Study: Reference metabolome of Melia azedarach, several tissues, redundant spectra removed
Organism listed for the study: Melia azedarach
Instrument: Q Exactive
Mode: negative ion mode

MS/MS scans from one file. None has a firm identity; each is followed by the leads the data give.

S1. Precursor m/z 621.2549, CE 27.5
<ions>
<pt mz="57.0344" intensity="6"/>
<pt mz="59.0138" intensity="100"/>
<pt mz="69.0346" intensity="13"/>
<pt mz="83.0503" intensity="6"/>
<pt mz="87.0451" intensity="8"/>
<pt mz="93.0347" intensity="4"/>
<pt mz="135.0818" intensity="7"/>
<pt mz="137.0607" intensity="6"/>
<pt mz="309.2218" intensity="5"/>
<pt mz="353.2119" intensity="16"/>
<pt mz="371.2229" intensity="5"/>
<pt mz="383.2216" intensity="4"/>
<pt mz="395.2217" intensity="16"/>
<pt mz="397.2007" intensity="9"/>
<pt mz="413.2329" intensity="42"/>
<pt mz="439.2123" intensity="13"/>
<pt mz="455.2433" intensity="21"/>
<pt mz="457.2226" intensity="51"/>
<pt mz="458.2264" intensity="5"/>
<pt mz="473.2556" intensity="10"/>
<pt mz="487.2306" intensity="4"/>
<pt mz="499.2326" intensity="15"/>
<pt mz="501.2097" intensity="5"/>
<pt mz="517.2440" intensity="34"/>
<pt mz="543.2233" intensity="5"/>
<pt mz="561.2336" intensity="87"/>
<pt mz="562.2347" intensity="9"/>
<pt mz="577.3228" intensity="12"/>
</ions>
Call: Ion formula C31H41O13-; adduct and structure open.

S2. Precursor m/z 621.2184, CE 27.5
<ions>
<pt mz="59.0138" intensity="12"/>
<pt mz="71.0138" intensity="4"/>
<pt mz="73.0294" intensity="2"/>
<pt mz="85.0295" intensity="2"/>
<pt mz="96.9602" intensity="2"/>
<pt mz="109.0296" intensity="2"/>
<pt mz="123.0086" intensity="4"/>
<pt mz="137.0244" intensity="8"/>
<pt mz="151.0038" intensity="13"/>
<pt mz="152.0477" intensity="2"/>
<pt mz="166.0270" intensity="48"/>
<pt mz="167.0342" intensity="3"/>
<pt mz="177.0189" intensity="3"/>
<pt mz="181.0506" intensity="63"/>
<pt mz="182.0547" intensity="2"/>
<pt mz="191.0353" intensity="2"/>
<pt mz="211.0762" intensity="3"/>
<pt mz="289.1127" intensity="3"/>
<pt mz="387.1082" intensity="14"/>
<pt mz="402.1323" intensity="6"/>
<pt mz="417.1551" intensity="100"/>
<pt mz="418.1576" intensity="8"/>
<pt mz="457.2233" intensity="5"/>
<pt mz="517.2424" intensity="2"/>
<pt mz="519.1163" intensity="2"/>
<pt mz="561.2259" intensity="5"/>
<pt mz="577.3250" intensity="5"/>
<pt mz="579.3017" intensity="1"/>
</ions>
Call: Ion C30H37O14-, likely [M-H]- of C30H38O14; structure open. Likely class: Lignan glycosides.
Possible structures for C30H38O14 [M-H]- (probability): COc1cc(C2OCC3C(c4cc(OC)c(OC5OC(COC(C)=O)C(O)C(O)C5O)c(OC)c4)OCC23)cc(OC)c1O (0.26) | not listed (0.74)

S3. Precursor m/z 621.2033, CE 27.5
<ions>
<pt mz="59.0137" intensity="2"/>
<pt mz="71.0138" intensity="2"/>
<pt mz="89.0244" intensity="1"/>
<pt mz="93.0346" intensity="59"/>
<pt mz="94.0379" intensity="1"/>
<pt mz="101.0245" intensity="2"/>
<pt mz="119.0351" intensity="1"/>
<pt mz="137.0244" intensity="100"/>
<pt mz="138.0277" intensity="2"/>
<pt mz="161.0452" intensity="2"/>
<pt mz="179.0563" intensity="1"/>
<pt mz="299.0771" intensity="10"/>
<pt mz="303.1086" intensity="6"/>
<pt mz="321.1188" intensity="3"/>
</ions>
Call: Tentative formulas, best first: C26H37O17- 0.77; C30H39O10P2- 0.22. Assuming C26H37O17-: peaks explained: 303.1086 C13H19O8-, 299.0771 C13H15O8-, 137.0244 C7H5O3-, 93.0346 C6H5O-.
